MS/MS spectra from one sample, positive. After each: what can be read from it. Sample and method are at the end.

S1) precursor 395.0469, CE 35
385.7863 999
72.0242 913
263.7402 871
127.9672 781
Likely inorganic or metal-containing ion. Retention 8.0 min.

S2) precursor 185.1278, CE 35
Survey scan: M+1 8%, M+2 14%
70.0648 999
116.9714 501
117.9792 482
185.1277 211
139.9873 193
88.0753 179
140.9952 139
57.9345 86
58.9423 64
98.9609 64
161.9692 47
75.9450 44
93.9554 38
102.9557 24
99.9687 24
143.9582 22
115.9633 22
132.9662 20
C9H17N2O2+; most likely C9H16N2O2 as [M+H]+. No structure assigned. Retention 7.7 min.

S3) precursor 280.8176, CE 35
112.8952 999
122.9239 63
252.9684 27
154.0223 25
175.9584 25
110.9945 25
Likely inorganic or metal-containing ion. Retention 8.1 min.

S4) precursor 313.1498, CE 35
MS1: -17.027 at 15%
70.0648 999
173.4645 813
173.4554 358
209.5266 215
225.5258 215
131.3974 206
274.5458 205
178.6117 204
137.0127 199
Best ion formula, uncertain: C13H21N4O5+. A better scan would help confirm this. Much of the strong signal is not assigned to this ion. Retention 7.8 min.

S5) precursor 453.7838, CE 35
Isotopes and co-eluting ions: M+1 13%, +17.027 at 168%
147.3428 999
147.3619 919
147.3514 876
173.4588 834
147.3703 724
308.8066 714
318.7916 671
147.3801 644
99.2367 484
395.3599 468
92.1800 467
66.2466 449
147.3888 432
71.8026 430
Likely inorganic or metal-containing ion. A better scan would help confirm this. Retention 7.7 min.

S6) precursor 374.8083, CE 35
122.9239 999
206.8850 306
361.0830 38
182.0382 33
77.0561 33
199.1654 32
Likely inorganic or metal-containing ion. Retention 8.1 min.

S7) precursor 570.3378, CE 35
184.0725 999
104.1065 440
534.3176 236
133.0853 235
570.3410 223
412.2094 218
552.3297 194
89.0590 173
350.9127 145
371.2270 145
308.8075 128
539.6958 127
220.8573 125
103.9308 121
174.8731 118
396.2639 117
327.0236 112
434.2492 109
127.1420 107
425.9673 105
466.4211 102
Formula candidates: C31H49NNaO7+ (score 0.50, explains 48%). The first would be C31H49NO7 as [M+Na]+. Assuming C31H49NNaO7+: main product ions: 434.2492 C22H37NNaO6+, 184.0725 C10H11NNaO+, 104.1065 C5H14NO+. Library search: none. The spectrum may be mixed. Retention 7.8 min.

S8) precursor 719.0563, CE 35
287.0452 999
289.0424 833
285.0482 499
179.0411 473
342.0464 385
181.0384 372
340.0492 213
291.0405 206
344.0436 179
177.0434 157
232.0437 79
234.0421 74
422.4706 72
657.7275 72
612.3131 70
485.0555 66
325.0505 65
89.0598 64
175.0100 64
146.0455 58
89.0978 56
No confident formula. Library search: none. Retention 8.0 min.

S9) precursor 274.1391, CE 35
86.0596 999 C4H8NO+
70.0647 388 C4H8N+
171.0761 249 C7H11N2O3+
98.0596 198 C5H8NO+
68.0489 186 C4H6N+
172.1073 153 C7H14N3O2+
99.0850 146
130.0860 140 C6H12NO2+
92.9729 135
128.1203 126
89.0117 116
C11H20N3O5+; most likely C11H19N3O5 as [M+H]+. No structure assigned. Class: Carboxylic acids and derivatives. The spectrum may be mixed. Retention 7.6 min.

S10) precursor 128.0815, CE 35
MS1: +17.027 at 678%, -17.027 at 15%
86.0596 999 C4H8NO+
128.0812 261 C5H10N3O+ (precursor)
55.0540 234 C4H7+
56.2009 209
82.4555 193
69.3764 189
50.2112 188
C5H10N3O+; most likely C5H9N3O as [M+H]+. No structure assigned. Retention 8.2 min.

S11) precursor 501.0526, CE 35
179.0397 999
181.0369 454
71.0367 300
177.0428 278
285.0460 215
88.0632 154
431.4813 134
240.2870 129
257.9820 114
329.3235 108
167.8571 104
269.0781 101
No confident formula. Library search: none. Retention 7.9 min.

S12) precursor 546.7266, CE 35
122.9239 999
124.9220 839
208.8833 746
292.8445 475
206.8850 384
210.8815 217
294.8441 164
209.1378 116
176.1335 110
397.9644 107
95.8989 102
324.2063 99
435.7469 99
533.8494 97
Likely inorganic or metal-containing ion. Retention 8.1 min.

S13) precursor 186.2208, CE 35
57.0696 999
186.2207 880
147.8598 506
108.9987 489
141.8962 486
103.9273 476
The ion is C12H28N+. Much of the strong signal is not assigned to this ion. Retention 7.8 min.

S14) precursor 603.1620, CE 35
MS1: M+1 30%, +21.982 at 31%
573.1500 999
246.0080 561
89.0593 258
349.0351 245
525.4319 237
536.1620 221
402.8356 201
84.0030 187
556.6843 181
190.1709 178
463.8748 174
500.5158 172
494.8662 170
Losses from the precursor: CH2O to 573.1500. No confident formula. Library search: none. Retention 7.8 min.

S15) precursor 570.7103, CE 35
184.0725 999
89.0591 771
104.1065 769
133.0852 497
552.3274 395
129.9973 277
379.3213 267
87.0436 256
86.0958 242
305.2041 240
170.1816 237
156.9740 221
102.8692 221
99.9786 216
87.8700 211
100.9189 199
No confident formula. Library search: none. The spectrum may be mixed. Retention 7.9 min.

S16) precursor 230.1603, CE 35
100.0752 999 C5H10NO+
114.1019 319 C5H12N3+
230.1602 310 C9H20N5O2+ (precursor)
72.0804 296 C4H10N+
72.0439 200 C3H6NO+
171.1119 191 C8H15N2O2+
58.0648 148 C3H8N+
143.1172 131 C7H15N2O+
195.1224 125 C9H15N4O+
114.0905 114 C6H12NO+
60.9744 100
142.1336 99 C7H16N3+
78.9137 84
C9H20N5O2+; most likely C9H19N5O2 as [M+H]+. No structure assigned. Retention 7.9 min.
Ranked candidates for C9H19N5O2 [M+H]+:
9% CC(=O)NCC(=O)NCCCCNC(=N)N (in silico)
4% CC(NC=O)C(=O)NCCCCNC(=N)N (in silico)
3% CCNC(=O)C(=O)NCCCCNC(=N)N (in silico)
84% other

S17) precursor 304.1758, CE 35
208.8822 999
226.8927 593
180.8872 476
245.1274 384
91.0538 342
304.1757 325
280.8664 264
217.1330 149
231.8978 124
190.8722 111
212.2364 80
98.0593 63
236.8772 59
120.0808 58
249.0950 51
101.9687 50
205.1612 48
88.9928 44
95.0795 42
No confident formula. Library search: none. The spectrum may be mixed. Retention 7.8 min.

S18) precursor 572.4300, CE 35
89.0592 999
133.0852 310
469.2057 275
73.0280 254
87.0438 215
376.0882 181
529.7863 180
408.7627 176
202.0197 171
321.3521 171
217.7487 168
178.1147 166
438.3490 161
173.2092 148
No confident formula. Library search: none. The spectrum may be mixed. Retention 7.8 min.

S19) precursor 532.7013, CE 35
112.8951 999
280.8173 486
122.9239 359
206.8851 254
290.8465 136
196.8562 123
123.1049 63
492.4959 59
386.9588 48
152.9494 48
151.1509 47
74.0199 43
Likely inorganic or metal-containing ion. Retention 8.1 min.

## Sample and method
Species: Homo sapiens
Mass spectrometer: Obitrap ID-X Tribrid
Sample: time: 2-10 days (fresh, pre-placement); clinical group: deceased body donor; material: tibial bone; method: HILIC, positive ESI, metabolomics; decomposition stage: Fresh
Title: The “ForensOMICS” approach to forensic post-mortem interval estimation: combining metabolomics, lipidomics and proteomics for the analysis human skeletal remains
